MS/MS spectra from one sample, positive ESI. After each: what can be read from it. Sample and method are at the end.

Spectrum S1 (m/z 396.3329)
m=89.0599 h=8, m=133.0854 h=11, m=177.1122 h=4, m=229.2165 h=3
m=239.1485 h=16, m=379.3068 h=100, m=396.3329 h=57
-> Tentatively 2-[2-[2-[2-(2-decoxyethoxy)ethoxy]ethoxy]ethoxy]ethanol, CCCCCCCCCCOCCOCCOCCOCCOCCO or a related isomer (C20H42O6, [M+NH4]+). Likely class: Organooxygen compounds. (p = 0.51). Retention 69 s.
Possible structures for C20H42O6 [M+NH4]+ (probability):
- 2-[2-[2-[2-(2-decoxyethoxy)ethoxy]ethoxy]ethoxy]ethanol, CCCCCCCCCCOCCOCCOCCOCCOCCO, p=35%
- CC(C)CCCCCCCOCCOCCOCCOCCOCCO, p=11%
- CCCCCCC(C)CCOCCOCCOCCOCCOCCO, p=5%
- CCCCC(C)CCCCOCCOCCOCCOCCOCCO, p=5%
- CCCCCCCC(C)COCCOCCOCCOCCOCCO, p=5%
- other, p=39%
Peak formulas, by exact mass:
- 396.3329 = C20H46NO6+ precursor
- 379.3068 = C20H43O6+ (loss of NH3)
- 239.1485 = C10H23O6+ (loss of C10H23N)
- 177.1122 = C8H17O4+
- 133.0854 = C6H13O3+
- 89.0599 = C4H9O2+

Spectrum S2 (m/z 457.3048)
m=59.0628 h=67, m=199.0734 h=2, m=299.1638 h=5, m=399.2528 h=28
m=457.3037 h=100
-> Composition C20H46N2O7P+; not identified further. This ion alone may not settle the call. Retention 69 s.

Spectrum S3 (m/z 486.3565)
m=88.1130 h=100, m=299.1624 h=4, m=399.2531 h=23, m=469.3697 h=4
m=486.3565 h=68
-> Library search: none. Ranked ion formulas (unconfirmed): C30H48NO4+, score 0.17. Fragments with one fitting formula: 88.1130 C5H14N+. Retention 70 s.

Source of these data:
Organism: Homo sapiens
Method: reversed-phase LC-MS QTOF positive mode
Material: plasma
Clinical group: Diabetic
Neuropathy: Neuropathy
Study: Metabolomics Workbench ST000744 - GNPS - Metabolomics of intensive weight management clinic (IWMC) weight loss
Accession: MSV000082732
